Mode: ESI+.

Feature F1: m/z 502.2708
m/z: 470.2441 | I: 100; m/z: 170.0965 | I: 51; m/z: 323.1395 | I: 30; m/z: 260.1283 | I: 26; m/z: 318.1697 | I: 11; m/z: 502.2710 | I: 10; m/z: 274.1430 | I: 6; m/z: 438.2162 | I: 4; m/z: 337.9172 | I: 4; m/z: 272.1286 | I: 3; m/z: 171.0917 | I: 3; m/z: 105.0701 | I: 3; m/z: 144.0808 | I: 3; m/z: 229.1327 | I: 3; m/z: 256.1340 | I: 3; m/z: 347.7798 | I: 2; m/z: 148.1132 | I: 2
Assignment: Precursor loses CH4O to 470.2441. Low-mass fragments fit 170.0965 C12H12N+. Retention 6.3 min.

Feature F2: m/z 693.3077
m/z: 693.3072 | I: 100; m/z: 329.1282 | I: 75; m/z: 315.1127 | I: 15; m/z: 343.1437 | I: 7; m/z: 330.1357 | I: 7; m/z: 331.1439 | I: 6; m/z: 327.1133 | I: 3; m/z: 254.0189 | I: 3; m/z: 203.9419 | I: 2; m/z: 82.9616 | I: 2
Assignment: Ion formula probably C33H50NaO14+. This ion alone may not settle the call. Retention 6.3 min.

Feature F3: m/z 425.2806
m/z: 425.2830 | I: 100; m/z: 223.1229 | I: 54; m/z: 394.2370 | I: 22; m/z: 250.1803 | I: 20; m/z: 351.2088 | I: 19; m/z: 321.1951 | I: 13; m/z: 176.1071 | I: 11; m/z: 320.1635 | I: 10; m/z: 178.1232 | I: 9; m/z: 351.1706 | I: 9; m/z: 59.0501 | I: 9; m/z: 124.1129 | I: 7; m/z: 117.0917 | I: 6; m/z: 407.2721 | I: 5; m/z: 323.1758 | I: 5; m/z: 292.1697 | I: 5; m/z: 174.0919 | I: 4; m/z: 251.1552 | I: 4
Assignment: Tentative formulas, best first: C26H37N2O3+ 0.35. Retention 6.5 min.

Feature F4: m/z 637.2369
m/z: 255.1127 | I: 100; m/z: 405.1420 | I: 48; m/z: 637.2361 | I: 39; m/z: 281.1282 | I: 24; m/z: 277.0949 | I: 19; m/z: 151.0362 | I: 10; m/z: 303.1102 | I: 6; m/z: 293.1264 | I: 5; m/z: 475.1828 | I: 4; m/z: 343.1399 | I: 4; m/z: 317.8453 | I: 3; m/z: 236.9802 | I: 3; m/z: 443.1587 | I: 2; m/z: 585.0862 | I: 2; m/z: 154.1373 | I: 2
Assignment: Tentative formulas, best first: C31H38N2NaO11+ 0.36. Retention 6.7 min.

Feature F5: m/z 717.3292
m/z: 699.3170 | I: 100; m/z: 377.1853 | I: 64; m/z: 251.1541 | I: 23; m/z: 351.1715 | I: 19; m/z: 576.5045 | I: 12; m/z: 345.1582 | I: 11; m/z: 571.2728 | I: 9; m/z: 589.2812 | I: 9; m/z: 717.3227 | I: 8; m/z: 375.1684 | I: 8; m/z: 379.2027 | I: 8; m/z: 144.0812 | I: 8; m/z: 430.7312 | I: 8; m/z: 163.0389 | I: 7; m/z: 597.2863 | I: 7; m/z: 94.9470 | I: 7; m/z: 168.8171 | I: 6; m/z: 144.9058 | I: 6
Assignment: Tentative formulas, best first: C29H53N2O18+ 0.52. The first would be C29H52N2O18 as [M+H]+. If C29H53N2O18+: assigned ions: 699.3170 C29H51N2O17+, 597.2863 C25H45N2O14+, 589.2812 C23H45N2O15+, 571.2728 C23H43N2O14+, 379.2027 C23H27N2O3+, 377.1853 C23H25N2O3+, 351.1715 C21H23N2O3+, 251.1541 C17H19N2+, 163.0389 C9H7O3+, 144.0812 C10H10N+. Retention 6.8 min.

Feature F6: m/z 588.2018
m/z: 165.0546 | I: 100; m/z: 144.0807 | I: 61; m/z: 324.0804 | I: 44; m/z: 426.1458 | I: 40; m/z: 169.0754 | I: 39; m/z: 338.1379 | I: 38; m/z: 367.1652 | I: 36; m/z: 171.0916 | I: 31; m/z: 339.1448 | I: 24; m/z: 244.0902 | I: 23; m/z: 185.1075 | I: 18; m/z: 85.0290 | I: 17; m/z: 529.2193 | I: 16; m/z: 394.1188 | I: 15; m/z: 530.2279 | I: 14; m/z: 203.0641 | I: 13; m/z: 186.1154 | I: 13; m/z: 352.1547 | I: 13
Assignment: Low-mass fragments fit 171.0916 C11H11N2+, 144.0807 C10H10N+. Retention 6.9 min.

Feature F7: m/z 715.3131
m/z: 435.1913 | I: 100 "C25H27N2O5+"; m/z: 715.3123 | I: 45 "C42H43N4O7+ (precursor)"; m/z: 349.1554 | I: 18 "C21H21N2O3+"; m/z: 281.1283 | I: 13 "C17H17N2O2+"; m/z: 613.2798 | I: 4 "C38H37N4O4+"; m/z: 662.6493 | I: 2; m/z: 428.1285 | I: 2; m/z: 109.0764 | I: 2
Assignment: Ion formula probably C42H43N4O7+. Estimated probability 0.66. Retention 6.9 min.
Chance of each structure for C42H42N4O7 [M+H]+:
COC(=O)C1=COC(C)C2Cn3ccc4c5ccccc5nc-4c3C(C3OC(C)C4C(=O)N5CCc6c([nH]c7ccccc67)C5CC4C3C(=O)OC)C12 (in silico) 0.09
COC(=O)C1=COC(C)C2Cn3ccc4c5ccccc5nc-4c3C(C3OC(C)C4CN5C=Cc6c([nH]c7cc(O)ccc67)C5CC4C3C(=O)OC)C12 (in silico) 0.04
none of these 0.87

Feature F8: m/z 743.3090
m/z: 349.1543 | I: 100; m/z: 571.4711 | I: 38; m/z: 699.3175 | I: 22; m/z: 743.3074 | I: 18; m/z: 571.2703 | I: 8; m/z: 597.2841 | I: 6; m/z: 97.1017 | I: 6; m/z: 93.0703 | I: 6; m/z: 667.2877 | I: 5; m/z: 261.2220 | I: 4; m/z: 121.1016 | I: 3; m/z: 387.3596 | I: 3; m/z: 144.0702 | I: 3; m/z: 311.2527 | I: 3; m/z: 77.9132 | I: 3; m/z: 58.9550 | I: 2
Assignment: Ion formula probably C42H47O12+. A better scan would help confirm this. Some main peaks are unassigned, so the spectrum may be mixed. Retention 6.9 min.

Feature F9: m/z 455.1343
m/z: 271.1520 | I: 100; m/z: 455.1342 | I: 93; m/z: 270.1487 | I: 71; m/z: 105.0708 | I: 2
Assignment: The ion is C24H23O9+. A better scan would help confirm this. Some main peaks are unassigned, so the spectrum may be mixed. Retention 7.1 min.

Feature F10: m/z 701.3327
m/z: 281.1284 | I: 100 "C17H17N2O2+"; m/z: 701.3319 | I: 83 "C42H45N4O6+ (precursor)"; m/z: 421.2113 | I: 23 "C25H29N2O4+"; m/z: 279.1128 | I: 20 "C17H15N2O2+"; m/z: 377.1852 | I: 12 "C23H25N2O3+"; m/z: 669.3062 | I: 9 "C41H41N4O5+ (CH4O lost)"; m/z: 420.1988 | I: 8; m/z: 419.1964 | I: 4 "C25H27N2O4+"; m/z: 251.1543 | I: 3; m/z: 144.0807 | I: 3; m/z: 389.1855 | I: 3; m/z: 345.1591 | I: 3; m/z: 170.0972 | I: 2; m/z: 282.1339 | I: 2; m/z: 351.1729 | I: 2
Assignment: Likely formula C42H44N4O6 ([M+H]+, ion C42H45N4O6+). Estimated probability 0.87. Retention 7.1 min.
Chance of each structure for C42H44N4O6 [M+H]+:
COC(=O)C1=COC(C)C2Cn3ccc4c5ccccc5nc-4c3C(C3OC(C)C4CN5CCc6c([nH]c7ccccc67)C5CC4C3C(=O)OC)C12 0.20
COC(=O)C1=CN2CCc3c([nH]c4ccccc34)C2CC1C1=COC(C2C(C)OC=C3C(=O)N4CCc5c([nH]c6cc(O)ccc56)C4CC32)CC1C (in silico) 0.04
none of these 0.76

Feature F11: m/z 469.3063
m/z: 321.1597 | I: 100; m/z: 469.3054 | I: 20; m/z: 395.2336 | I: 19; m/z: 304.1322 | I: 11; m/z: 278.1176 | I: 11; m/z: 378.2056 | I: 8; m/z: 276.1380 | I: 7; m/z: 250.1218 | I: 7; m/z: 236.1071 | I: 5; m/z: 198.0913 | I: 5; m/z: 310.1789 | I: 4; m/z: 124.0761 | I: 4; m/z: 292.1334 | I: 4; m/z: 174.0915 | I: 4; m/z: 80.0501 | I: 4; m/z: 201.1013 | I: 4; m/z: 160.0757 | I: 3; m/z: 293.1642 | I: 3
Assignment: Tentative formulas, best first: C28H41N2O4+ 0.17. Retention 7.1 min.

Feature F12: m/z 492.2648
m/z: 492.2643 | I: 100 "C32H34N3O2+ (precursor)"; m/z: 373.1909 | I: 59 "C24H25N2O2+"; m/z: 460.2379 | I: 22 "C31H30N3O+ (CH4O lost)"; m/z: 344.1392 | I: 12 "C21H18N3O2+"; m/z: 449.2098 | I: 7 "C29H27N3O2+•"; m/z: 371.1746 | I: 6 "C24H23N2O2+"; m/z: 432.2448 | I: 3; m/z: 301.1702 | I: 3 "C21H21N2+"
Assignment: Ion formula probably C32H34N3O2+. Estimated probability 0.78. Retention 7.2 min.

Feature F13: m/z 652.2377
m/z: 625.2263 | I: 100 "C32H34N4NaO8+ (HCN lost)"; m/z: 652.2369 | I: 85 "C33H35N5NaO8+ (precursor)"; m/z: 245.1070 | I: 21 "C17H13N2+"; m/z: 607.2156 | I: 5 "C32H32N4NaO7+ (CH3NO lost)"; m/z: 593.1959 | I: 4; m/z: 209.0806 | I: 4; m/z: 177.0547 | I: 2; m/z: 232.0999 | I: 2; m/z: 233.1076 | I: 2; m/z: 381.1269 | I: 2
Assignment: Ion formula probably C33H35N5NaO8+. Estimated probability 0.51. Retention 7.2 min.

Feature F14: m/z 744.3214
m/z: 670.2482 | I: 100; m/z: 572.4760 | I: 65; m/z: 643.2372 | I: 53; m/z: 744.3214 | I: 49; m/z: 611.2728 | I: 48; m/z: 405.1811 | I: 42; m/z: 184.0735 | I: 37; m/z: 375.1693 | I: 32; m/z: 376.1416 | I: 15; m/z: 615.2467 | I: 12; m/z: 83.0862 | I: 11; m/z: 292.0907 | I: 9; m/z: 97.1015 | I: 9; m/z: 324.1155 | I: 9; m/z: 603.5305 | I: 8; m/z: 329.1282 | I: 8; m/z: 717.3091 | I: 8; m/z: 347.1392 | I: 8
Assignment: Low-mass fragments fit 97.1015 C7H13+. Retention 7.4 min.

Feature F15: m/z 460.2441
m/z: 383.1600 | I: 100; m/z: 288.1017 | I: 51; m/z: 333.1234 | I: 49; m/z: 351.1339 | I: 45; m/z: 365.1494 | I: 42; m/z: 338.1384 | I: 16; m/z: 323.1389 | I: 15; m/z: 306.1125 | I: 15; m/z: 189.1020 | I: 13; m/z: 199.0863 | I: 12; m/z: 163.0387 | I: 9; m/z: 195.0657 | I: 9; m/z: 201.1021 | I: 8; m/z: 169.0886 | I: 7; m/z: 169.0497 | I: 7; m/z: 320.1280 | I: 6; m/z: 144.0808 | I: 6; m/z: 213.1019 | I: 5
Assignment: The ion is C24H34N3O6+. A better scan would help confirm this. Retention 7.4 min.

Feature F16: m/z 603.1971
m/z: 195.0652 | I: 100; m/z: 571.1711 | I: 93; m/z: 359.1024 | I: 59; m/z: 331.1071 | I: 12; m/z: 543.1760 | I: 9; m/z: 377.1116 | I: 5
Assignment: Ion formula probably C35H32NaO8+. This ion alone may not settle the call. Retention 7.5 min.

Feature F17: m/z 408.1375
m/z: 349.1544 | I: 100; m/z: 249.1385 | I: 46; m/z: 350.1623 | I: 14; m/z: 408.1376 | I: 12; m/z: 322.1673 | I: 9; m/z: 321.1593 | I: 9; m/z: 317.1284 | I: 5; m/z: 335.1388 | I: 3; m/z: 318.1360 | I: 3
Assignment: Tentative formulas, best first: C22H22N3O3S+ 0.89. The first would be C22H21N3O3S as [M+H]+. If C22H22N3O3S+: fragment formulas: 349.1544 C21H21N2O3+, 321.1593 C20H21N2O2+, 317.1284 C20H17N2O2+, 249.1385 C17H17N2+. Retention 7.7 min.

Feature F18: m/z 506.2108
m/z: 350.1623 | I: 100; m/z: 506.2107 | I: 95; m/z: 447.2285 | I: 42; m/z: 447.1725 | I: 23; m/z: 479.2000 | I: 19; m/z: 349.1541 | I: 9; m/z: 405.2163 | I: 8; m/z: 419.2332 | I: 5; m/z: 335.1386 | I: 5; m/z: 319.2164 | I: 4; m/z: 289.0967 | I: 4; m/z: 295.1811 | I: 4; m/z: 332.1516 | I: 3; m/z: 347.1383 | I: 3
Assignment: Precursor loses HCN to 479.2000. Tentative formulas, best first: C28H32N3O4S+ 0.39. Retention 7.9 min.

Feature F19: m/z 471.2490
m/z: 160.0757 | I: 100 "C10H10NO+"; m/z: 311.1753 | I: 99 "C19H23N2O2+"; m/z: 239.1178 | I: 73 "C15H15N2O+"; m/z: 471.2491 | I: 73 "C26H35N2O6+ (precursor)"; m/z: 355.1650 | I: 43 "C20H23N2O4+"; m/z: 427.2230 | I: 36 "C24H31N2O5+ (C2H4O lost)"; m/z: 365.1497 | I: 31; m/z: 297.1232 | I: 31 "C17H17N2O3+"; m/z: 80.0501 | I: 27 "C5H6N+"; m/z: 337.1543 | I: 26 "C20H21N2O3+"; m/z: 281.1282 | I: 21 "C17H17N2O2+"; m/z: 397.1752 | I: 19 "C22H25N2O5+ (C4H10O lost)"; m/z: 395.1962 | I: 17 "C23H27N2O4+ (C3H8O2 lost)"; m/z: 323.1387 | I: 17 "C19H19N2O3+"; m/z: 152.1070 | I: 15 "C9H14NO+"; m/z: 264.1256 | I: 10; m/z: 138.0551 | I: 9 "C7H8NO2+"; m/z: 439.2220 | I: 9 "C25H31N2O5+ (CH4O lost)"
Assignment: Likely formula C26H34N2O6 ([M+H]+, ion C26H35N2O6+). Estimated probability 0.77. Retention 8.0 min.

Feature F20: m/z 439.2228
m/z: 220.0967 | I: 100 "C12H14NO3+"; m/z: 439.2228 | I: 75 "C25H31N2O5+ (precursor)"; m/z: 333.1231 | I: 50; m/z: 365.1492 | I: 49 "C21H21N2O4+ (C4H10O lost)"; m/z: 160.0757 | I: 48 "C10H10NO+"; m/z: 305.1284 | I: 23 "C19H17N2O2+"; m/z: 188.0706 | I: 21 "C11H10NO2+"; m/z: 337.1544 | I: 20 "C20H21N2O3+"; m/z: 206.0812 | I: 12 "C11H12NO3+"; m/z: 277.1333 | I: 12 "C18H17N2O+"; m/z: 201.1022 | I: 10 "C12H13N2O+"; m/z: 323.1389 | I: 6 "C19H19N2O3+"; m/z: 367.1650 | I: 6 "C21H23N2O4+ (C4H8O lost)"; m/z: 158.0599 | I: 4; m/z: 165.0548 | I: 4; m/z: 351.1331 | I: 3; m/z: 315.1125 | I: 3; m/z: 187.0861 | I: 3
Assignment: Likely formula C25H30N2O5 ([M+H]+, ion C25H31N2O5+). Estimated probability 0.82. Retention 8.1 min.

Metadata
Sample origin: Phyla scaberrima
Acquired on: Orbitrap Fusion
Study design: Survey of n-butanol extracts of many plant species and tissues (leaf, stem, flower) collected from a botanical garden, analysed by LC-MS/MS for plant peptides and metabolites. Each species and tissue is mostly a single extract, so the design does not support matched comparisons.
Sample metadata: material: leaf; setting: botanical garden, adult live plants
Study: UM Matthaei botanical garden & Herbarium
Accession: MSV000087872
